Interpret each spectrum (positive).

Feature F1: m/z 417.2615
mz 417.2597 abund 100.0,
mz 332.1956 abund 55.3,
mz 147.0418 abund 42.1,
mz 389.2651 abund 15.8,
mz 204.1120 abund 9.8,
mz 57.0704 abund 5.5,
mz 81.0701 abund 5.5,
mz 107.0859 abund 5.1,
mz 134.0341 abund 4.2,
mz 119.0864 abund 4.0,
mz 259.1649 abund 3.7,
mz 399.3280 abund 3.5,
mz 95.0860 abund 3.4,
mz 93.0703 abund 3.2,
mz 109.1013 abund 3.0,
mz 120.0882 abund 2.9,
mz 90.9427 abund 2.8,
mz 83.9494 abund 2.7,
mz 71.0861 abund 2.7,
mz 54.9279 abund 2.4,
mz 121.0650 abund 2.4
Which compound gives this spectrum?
Tentative composition C23H38NaO5+. Another ion of the same compound would help confirm this. Retention 480 s.
Peaks:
- 57.0704: C4H9+
- 71.0861: C5H11+
- 81.0701: C6H9+
- 93.0703: C7H9+
- 95.0860: C7H11+
- 107.0859: C8H11+
- 109.1013: C8H13+
- 119.0864: C9H11+
- 121.0650: C8H9O+
- 147.0418: C7H8NaO2+
- 332.1956: C18H29NaO4+•
- 417.2597: C23H38NaO5+ (precursor)

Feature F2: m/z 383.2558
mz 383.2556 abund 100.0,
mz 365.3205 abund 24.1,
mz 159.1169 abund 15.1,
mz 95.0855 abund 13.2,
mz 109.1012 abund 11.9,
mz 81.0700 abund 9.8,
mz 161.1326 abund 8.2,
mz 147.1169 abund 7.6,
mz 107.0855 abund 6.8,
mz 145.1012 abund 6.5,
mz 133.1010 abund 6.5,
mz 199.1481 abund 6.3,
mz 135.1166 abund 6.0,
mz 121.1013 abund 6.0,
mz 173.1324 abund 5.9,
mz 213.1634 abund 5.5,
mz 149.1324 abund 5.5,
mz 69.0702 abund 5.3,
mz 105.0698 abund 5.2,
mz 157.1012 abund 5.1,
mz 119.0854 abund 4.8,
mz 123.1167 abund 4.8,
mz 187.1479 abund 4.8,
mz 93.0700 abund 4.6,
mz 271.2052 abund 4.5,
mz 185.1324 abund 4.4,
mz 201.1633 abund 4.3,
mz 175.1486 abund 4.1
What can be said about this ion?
Small ions: 173.1324 C13H17+, 161.1326 C12H17+, 159.1169 C12H15+, 157.1012 C12H13+, 149.1324 C11H17+, 123.1167 C9H15+, 119.0854 C9H11+, 109.1012 C8H13+, 107.0855 C8H11+, 105.0698 C8H9+, 95.0855 C7H11+, 93.0700 C7H9+, 81.0700 C6H9+, 69.0702 C5H9+. Retention 486 s.

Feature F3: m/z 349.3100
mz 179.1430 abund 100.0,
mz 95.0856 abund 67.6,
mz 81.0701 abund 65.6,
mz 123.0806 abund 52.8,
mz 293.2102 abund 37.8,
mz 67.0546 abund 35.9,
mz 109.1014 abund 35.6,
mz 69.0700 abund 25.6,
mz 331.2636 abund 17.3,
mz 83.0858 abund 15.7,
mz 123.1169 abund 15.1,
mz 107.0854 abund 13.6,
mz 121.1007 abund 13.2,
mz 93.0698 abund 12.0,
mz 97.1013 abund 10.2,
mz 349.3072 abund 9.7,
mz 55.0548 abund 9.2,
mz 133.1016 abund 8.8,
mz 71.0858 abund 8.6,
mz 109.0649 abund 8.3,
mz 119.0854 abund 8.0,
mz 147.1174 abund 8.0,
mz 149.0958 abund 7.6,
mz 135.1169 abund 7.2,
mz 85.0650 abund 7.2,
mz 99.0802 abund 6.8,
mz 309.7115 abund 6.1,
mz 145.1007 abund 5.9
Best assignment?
The ion is C23H41O2+. Likely class: Fatty Acyls. Retention 503 s.
Peaks:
- 55.0548: C4H7+
- 67.0546: C5H7+
- 69.0700: C5H9+
- 71.0858: C5H11+
- 81.0701: C6H9+
- 83.0858: C6H11+
- 85.0650: C5H9O+
- 93.0698: C7H9+
- 95.0856: C7H11+
- 97.1013: C7H13+
- 99.0802: C6H11O+
- 107.0854: C8H11+
- 109.0649: C7H9O+
- 109.1014: C8H13+
- 119.0854: C9H11+
- 123.0806: C8H11O+
- 123.1169: C9H15+
- 149.0958: C10H13O+
- 179.1430: C12H19O+
- 349.3072: C23H41O2+ (precursor)

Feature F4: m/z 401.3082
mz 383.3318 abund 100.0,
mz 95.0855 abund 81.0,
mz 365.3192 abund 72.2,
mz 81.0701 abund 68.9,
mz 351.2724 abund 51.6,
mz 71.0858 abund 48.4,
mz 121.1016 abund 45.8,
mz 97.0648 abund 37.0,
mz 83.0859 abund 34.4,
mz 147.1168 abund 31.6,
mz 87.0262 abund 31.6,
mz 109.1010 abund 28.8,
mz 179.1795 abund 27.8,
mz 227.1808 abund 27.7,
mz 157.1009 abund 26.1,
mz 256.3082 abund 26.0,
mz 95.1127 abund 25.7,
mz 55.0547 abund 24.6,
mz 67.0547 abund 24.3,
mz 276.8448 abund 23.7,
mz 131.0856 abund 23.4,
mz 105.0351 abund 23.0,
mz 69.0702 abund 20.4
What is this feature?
Small ions: 157.1009 C12H13+, 109.1010 C8H13+, 97.0648 C6H9O+, 95.0855 C7H11+, 83.0859 C6H11+, 81.0701 C6H9+, 71.0858 C5H11+, 69.0702 C5H9+, 67.0547 C5H7+, 55.0547 C4H7+. Retention 519 s.

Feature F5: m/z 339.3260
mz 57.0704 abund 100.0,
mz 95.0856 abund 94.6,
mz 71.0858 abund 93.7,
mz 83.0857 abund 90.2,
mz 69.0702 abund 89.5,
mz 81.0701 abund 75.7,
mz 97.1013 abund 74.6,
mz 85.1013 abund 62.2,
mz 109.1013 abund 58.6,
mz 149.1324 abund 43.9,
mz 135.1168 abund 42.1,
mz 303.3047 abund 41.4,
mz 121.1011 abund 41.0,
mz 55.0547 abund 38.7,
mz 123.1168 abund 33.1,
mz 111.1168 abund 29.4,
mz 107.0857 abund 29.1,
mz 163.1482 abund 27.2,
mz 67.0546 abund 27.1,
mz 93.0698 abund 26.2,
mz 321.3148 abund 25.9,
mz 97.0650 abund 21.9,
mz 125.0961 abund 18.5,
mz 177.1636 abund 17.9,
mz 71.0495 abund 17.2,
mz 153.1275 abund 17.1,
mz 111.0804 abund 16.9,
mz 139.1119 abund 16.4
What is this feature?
[M+H-H2O]+ of C22H44O3; a weak lead is 8-hydroxydocosanoic acid, CCCCCCCCCCCCCCC(O)CCCCCCC(=O)O or something close to it. Likely class: Fatty Acyls. Retention 498 s.
Peaks:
- 55.0547: C4H7+
- 57.0704: C4H9+
- 67.0546: C5H7+
- 69.0702: C5H9+
- 71.0495: C4H7O+
- 71.0858: C5H11+
- 81.0701: C6H9+
- 83.0857: C6H11+
- 85.1013: C6H13+
- 93.0698: C7H9+
- 95.0856: C7H11+
- 97.0650: C6H9O+
- 97.1013: C7H13+
- 107.0857: C8H11+
- 109.1013: C8H13+
- 111.0804: C7H11O+
- 111.1168: C8H15+
- 123.1168: C9H15+
- 125.0961: C8H13O+
- 139.1119: C9H15O+
- 149.1324: C11H17+
- 153.1275: C10H17O+
- 163.1482: C12H19+
- 177.1636: C13H21+
- 303.3047: C22H39+ (2 H2O lost)
- 321.3148: C22H41O+ (H2O lost)

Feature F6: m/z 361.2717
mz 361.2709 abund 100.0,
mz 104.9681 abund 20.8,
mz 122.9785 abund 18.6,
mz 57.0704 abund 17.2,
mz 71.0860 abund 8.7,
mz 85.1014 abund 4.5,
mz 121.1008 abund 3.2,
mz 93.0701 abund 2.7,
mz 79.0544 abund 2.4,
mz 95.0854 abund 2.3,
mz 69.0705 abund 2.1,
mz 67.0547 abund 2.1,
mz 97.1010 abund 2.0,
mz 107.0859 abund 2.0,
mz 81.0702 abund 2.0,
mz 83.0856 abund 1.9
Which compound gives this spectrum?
The ion is C21H38NaO3+. Another ion of the same compound would help confirm this. Retention 506 s.
Peaks:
- 57.0704: C4H9+
- 67.0547: C5H7+
- 69.0705: C5H9+
- 71.0860: C5H11+
- 79.0544: C6H7+
- 81.0702: C6H9+
- 83.0856: C6H11+
- 85.1014: C6H13+
- 93.0701: C7H9+
- 95.0854: C7H11+
- 97.1010: C7H13+
- 107.0859: C8H11+
- 361.2709: C21H38NaO3+ (precursor)

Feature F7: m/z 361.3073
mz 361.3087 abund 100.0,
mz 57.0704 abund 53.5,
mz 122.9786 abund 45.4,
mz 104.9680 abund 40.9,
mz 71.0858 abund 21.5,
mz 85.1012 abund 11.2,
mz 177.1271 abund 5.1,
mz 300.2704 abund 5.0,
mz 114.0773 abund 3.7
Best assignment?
The ion is C22H42NaO2+. Another ion of the same compound would help confirm this. Retention 520 s.

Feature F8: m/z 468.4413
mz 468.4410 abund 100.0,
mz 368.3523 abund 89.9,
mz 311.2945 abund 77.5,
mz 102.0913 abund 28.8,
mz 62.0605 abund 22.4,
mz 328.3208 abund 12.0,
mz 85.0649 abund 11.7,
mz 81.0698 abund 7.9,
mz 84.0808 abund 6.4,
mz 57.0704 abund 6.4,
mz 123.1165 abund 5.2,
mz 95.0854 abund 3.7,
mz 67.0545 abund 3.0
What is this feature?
[M+H]+ of C29H57NO3; probably CCCCCCCCCCCCCCCCCC(=O)OCCN1C(C)(C)CC(O)CC1(C)C or a near isomer. Likely class: Fatty Acyls. Retention 483 s.
Peaks:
- 57.0704: C4H9+
- 62.0605: C2H8NO+
- 81.0698: C6H9+
- 84.0808: C5H10N+
- 85.0649: C5H9O+
- 95.0854: C7H11+
- 102.0913: C5H12NO+
- 123.1165: C9H15+
- 311.2945: C20H39O2+
- 328.3208: C20H42NO2+
- 368.3523: C23H46NO2+
- 468.4410: C29H58NO3+ (precursor)
Ranked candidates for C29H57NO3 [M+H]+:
- CCCCCCCCCCCCCCCCCC(=O)OCCN1C(C)(C)CC(O)CC1(C)C: 0.72
- other: 0.28

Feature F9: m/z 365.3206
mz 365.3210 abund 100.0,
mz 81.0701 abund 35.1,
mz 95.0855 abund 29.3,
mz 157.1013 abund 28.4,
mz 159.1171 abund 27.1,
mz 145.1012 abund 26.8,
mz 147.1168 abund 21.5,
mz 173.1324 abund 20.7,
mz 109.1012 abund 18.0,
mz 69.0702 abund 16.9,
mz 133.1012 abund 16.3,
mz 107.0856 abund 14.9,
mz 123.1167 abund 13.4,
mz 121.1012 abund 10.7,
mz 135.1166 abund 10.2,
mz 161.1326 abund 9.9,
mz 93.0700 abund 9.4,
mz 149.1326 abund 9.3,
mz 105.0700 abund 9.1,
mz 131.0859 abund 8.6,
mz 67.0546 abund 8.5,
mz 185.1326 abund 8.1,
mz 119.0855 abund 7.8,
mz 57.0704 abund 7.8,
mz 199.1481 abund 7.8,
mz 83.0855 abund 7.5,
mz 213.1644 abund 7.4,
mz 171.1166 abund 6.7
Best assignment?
Tentative composition C27H41+. Likely class: Steroids and steroid derivatives. A better scan would help confirm this. Retention 486 s.
Peaks:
- 57.0704: C4H9+
- 67.0546: C5H7+
- 69.0702: C5H9+
- 81.0701: C6H9+
- 83.0855: C6H11+
- 93.0700: C7H9+
- 95.0855: C7H11+
- 105.0700: C8H9+
- 107.0856: C8H11+
- 109.1012: C8H13+
- 119.0855: C9H11+
- 123.1167: C9H15+
- 149.1326: C11H17+
- 157.1013: C12H13+
- 159.1171: C12H15+
- 161.1326: C12H17+
- 171.1166: C13H15+
- 173.1324: C13H17+
- 185.1326: C14H17+
- 199.1481: C15H19+
- 213.1644: C16H21+
- 365.3210: C27H41+ (precursor)

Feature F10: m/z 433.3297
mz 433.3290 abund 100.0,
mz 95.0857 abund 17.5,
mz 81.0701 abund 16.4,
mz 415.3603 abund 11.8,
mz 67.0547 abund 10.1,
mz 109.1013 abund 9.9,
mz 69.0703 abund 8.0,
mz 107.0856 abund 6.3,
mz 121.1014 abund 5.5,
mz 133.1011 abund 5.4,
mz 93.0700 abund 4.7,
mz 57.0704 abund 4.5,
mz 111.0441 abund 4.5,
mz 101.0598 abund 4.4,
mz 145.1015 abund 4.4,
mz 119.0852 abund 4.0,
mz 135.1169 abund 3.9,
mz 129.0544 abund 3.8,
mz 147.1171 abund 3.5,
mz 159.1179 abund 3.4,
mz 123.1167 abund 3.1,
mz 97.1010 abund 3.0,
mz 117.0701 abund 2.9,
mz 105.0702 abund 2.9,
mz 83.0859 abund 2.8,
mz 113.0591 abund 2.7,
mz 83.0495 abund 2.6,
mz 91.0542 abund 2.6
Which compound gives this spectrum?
Tentative composition C27H45O4+. A better scan would help confirm this. Retention 506 s.
Peaks:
- 57.0704: C4H9+
- 67.0547: C5H7+
- 69.0703: C5H9+
- 81.0701: C6H9+
- 83.0495: C5H7O+
- 83.0859: C6H11+
- 91.0542: C7H7+
- 93.0700: C7H9+
- 95.0857: C7H11+
- 97.1010: C7H13+
- 101.0598: C5H9O2+
- 105.0702: C8H9+
- 107.0856: C8H11+
- 109.1013: C8H13+
- 111.0441: C6H7O2+
- 113.0591: C6H9O2+
- 117.0701: C9H9+
- 119.0852: C9H11+
- 123.1167: C9H15+
- 129.0544: C6H9O3+
- 159.1179: C12H15+
- 433.3290: C27H45O4+ (precursor)

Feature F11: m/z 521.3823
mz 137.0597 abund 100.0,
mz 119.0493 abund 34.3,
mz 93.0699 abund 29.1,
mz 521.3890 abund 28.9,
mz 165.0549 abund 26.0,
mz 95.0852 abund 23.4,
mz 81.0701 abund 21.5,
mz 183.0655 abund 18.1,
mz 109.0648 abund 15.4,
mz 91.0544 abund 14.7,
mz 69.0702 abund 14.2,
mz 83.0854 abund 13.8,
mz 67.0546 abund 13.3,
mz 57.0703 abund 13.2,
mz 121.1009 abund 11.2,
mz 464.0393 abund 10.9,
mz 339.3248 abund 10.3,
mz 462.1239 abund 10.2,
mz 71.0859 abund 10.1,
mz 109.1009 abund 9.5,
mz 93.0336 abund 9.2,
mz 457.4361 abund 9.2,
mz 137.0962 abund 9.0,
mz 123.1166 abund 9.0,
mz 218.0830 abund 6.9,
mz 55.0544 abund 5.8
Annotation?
Tentative composition C31H53O6+. A better scan would help confirm this. Retention 523 s.
Peaks:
- 55.0544: C4H7+
- 57.0703: C4H9+
- 67.0546: C5H7+
- 69.0702: C5H9+
- 71.0859: C5H11+
- 81.0701: C6H9+
- 83.0854: C6H11+
- 91.0544: C7H7+
- 93.0336: C6H5O+
- 93.0699: C7H9+
- 95.0852: C7H11+
- 109.0648: C7H9O+
- 109.1009: C8H13+
- 119.0493: C8H7O+
- 123.1166: C9H15+
- 137.0597: C8H9O2+
- 137.0962: C9H13O+
- 165.0549: C9H9O3+
- 183.0655: C9H11O4+
- 521.3890: C31H53O6+ (precursor)

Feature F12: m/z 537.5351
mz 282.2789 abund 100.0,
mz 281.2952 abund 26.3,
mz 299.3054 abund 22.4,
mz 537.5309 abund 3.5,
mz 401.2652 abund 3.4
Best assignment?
[M+H]+ of C34H68N2O2; probably N-[2-(hexadecanoylamino)ethyl]hexadecanamide, CCCCCCCCCCCCCCCC(=O)NCCNC(=O)CCCCCCCCCCCCCCC or a near isomer. Likely class: Fatty Acyls. Retention 525 s.
Peaks:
- 281.2952: C18H37N2+
- 282.2789: C18H36NO+
- 299.3054: C18H39N2O+
- 537.5309: C34H69N2O2+ (precursor)
Ranked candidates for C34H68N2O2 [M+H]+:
- N-[2-(hexadecanoylamino)ethyl]hexadecanamide, CCCCCCCCCCCCCCCC(=O)NCCNC(=O)CCCCCCCCCCCCCCC: 0.72
- 2-hexyl-N-[2-(2-hexyldecanoylamino)ethyl]decanamide, CCCCCCCCC(CCCCCC)C(=O)NCCNC(=O)C(CCCCCC)CCCCCCCC: 0.04
- other: 0.24

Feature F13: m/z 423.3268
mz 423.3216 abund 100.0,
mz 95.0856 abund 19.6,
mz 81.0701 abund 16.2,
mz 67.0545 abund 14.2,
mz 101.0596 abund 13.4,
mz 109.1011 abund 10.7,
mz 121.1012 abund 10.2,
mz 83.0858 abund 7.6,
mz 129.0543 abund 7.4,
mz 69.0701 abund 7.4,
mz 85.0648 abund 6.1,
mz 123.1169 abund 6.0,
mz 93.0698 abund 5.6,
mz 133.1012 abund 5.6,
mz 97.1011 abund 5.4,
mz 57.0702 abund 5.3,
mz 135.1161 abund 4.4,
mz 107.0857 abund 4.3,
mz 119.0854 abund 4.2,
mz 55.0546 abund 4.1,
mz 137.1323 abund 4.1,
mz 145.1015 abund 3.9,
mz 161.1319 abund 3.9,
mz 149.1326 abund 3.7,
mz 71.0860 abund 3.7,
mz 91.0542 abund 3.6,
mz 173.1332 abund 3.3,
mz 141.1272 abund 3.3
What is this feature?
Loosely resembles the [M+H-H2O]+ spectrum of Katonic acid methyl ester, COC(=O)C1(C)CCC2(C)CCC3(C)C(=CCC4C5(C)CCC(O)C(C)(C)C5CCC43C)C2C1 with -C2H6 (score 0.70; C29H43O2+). Candidate ion formulas, none certain: C29H43O2+ 0.37. Small ions: 149.1326 C11H17+, 141.1272 C9H17O+, 137.1323 C10H17+, 129.0543 C6H9O3+, 123.1169 C9H15+, 119.0854 C9H11+, 109.1011 C8H13+, 107.0857 C8H11+, 101.0596 C5H9O2+, 97.1011 C7H13+, 95.0856 C7H11+, 93.0698 C7H9+, 91.0542 C7H7+, 85.0648 C5H9O+, 83.0858 C6H11+, 81.0701 C6H9+, 71.0860 C5H11+, 69.0701 C5H9+, 67.0545 C5H7+, 57.0702 C4H9+, 55.0546 C4H7+. Commonly read as 91.0542 (benzyl or tropylium), though other structures fit. Retention 510 s.

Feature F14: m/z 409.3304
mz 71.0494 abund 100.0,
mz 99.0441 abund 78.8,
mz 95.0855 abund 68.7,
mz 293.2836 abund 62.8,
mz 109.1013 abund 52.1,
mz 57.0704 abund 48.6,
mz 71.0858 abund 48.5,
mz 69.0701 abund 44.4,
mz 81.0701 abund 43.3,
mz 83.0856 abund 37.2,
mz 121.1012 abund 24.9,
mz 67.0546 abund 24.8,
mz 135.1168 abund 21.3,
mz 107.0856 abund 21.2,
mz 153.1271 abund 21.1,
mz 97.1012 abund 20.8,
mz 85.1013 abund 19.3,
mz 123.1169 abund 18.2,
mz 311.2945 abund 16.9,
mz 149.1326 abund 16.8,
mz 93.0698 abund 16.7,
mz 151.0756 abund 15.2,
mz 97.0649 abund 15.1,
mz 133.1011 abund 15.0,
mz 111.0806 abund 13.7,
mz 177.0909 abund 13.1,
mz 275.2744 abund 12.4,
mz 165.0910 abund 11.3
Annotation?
The ion is C25H45O4+. Retention 514 s.
Peaks:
- 57.0704: C4H9+
- 67.0546: C5H7+
- 69.0701: C5H9+
- 71.0494: C4H7O+
- 71.0858: C5H11+
- 81.0701: C6H9+
- 83.0856: C6H11+
- 85.1013: C6H13+
- 93.0698: C7H9+
- 95.0855: C7H11+
- 97.0649: C6H9O+
- 97.1012: C7H13+
- 99.0441: C5H7O2+
- 107.0856: C8H11+
- 109.1013: C8H13+
- 111.0806: C7H11O+
- 123.1169: C9H15+
- 149.1326: C11H17+
- 151.0756: C9H11O2+
- 153.1271: C10H17O+
- 165.0910: C10H13O2+
- 177.0909: C11H13O2+
- 275.2744: C20H35+
- 293.2836: C20H37O+
- 311.2945: C20H39O2+ (C5H6O2 lost)

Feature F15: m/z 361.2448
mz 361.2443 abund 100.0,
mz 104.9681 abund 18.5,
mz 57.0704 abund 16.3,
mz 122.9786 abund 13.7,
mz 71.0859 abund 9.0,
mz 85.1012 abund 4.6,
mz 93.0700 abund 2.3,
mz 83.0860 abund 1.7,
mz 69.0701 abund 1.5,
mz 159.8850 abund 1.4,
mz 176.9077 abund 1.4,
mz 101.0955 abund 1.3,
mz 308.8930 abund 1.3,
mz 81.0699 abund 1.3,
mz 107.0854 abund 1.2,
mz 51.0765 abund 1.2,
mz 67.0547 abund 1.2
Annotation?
Small ions: 107.0854 C8H11+, 93.0700 C7H9+, 85.1012 C6H13+, 83.0860 C6H11+, 81.0699 C6H9+, 71.0859 C5H11+, 69.0701 C5H9+, 67.0547 C5H7+. Retention 515 s.

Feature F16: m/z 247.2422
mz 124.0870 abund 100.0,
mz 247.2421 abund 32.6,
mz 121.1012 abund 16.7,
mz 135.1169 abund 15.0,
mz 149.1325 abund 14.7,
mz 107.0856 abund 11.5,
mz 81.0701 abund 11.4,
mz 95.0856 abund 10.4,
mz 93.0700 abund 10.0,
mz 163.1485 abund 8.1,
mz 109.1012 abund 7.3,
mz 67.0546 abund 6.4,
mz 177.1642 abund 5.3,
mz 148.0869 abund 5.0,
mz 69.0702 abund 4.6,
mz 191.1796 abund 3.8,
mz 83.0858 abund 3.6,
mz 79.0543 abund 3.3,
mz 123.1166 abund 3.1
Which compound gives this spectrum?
The ion is C18H31+. Retention 505 s.

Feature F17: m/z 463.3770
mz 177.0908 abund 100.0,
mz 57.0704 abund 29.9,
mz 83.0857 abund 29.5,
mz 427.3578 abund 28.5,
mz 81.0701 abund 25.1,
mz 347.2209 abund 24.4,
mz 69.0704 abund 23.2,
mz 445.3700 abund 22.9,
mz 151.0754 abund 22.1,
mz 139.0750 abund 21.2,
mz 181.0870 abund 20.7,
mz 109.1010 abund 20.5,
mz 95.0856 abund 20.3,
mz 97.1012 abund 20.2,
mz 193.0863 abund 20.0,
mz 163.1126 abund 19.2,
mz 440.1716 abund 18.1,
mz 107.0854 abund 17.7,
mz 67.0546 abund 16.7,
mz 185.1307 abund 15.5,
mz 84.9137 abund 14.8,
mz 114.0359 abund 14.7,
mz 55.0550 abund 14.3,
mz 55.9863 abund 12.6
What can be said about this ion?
Ion C29H51O4+, likely [M+H]+ of C29H50O4; structure open. A better scan would help confirm this. Retention 510 s.
Peaks:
- 55.0550: C4H7+
- 57.0704: C4H9+
- 67.0546: C5H7+
- 69.0704: C5H9+
- 81.0701: C6H9+
- 83.0857: C6H11+
- 95.0856: C7H11+
- 97.1012: C7H13+
- 107.0854: C8H11+
- 109.1010: C8H13+
- 139.0750: C8H11O2+
- 151.0754: C9H11O2+
- 163.1126: C11H15O+
- 177.0908: C11H13O2+
- 181.0870: C10H13O3+
- 193.0863: C11H13O3+
- 427.3578: C29H47O2+ (2 H2O lost)
Ranked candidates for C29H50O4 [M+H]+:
- Alpha-Tocospiro A, CC(=O)C1(O)C(C)=C(C)C(=O)C12CCC(C)(CCCC(C)CCCC(C)CCCC(C)C)O2: 0.07
- CC1=C(C)C(=O)C2(CCC(C)(O)CCCC(C)CCCC(C)CCCC(C)C)OC2(C)C1=O: 0.04
- CC(=O)C12OC(C)(CCCC(C)CCCC(C)CCCC(C)C)CCC1(O)C(=O)C(C)=C2C: 0.03
- CC1=C(CCC(C)(O)CCCC(C)CCCC(C)CCCC(C)C)C(=O)C2(C)OC2(C)C1=O: 0.03
- other: 0.83

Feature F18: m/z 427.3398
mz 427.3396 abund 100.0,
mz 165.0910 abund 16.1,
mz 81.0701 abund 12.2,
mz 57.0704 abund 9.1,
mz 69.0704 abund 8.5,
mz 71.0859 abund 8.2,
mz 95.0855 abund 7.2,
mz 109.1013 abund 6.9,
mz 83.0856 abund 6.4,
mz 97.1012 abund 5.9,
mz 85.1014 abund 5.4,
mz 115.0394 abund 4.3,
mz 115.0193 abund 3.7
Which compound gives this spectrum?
Small ions: 165.0910 C10H13O2+, 115.0394 C5H7O3+, 109.1013 C8H13+, 97.1012 C7H13+, 95.0855 C7H11+, 85.1014 C6H13+, 83.0856 C6H11+, 81.0701 C6H9+, 71.0859 C5H11+, 69.0704 C5H9+. Retention 504 s.

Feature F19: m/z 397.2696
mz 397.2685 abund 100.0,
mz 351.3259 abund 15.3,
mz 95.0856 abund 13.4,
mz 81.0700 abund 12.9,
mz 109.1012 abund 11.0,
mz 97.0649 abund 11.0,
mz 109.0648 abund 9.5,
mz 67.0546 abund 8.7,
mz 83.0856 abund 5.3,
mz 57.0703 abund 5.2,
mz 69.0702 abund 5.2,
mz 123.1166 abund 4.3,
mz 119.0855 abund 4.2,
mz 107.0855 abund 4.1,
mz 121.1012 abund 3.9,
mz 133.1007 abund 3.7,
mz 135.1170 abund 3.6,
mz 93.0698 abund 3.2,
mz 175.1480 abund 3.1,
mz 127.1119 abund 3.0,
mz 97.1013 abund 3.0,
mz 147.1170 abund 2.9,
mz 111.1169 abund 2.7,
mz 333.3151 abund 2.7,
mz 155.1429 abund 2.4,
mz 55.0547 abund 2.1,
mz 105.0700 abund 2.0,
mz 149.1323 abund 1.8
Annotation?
Small ions: 155.1429 C10H19O+, 149.1323 C11H17+, 127.1119 C8H15O+, 123.1166 C9H15+, 119.0855 C9H11+, 111.1169 C8H15+, 109.1012 C8H13+, 109.0648 C7H9O+, 107.0855 C8H11+, 105.0700 C8H9+, 97.1013 C7H13+, 97.0649 C6H9O+, 95.0856 C7H11+, 93.0698 C7H9+, 83.0856 C6H11+, 81.0700 C6H9+, 69.0702 C5H9+, 67.0546 C5H7+, 57.0703 C4H9+, 55.0547 C4H7+. Retention 491 s.

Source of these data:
Source given for the study: environmental samples
Mass spectrometer: Q Exactive
Study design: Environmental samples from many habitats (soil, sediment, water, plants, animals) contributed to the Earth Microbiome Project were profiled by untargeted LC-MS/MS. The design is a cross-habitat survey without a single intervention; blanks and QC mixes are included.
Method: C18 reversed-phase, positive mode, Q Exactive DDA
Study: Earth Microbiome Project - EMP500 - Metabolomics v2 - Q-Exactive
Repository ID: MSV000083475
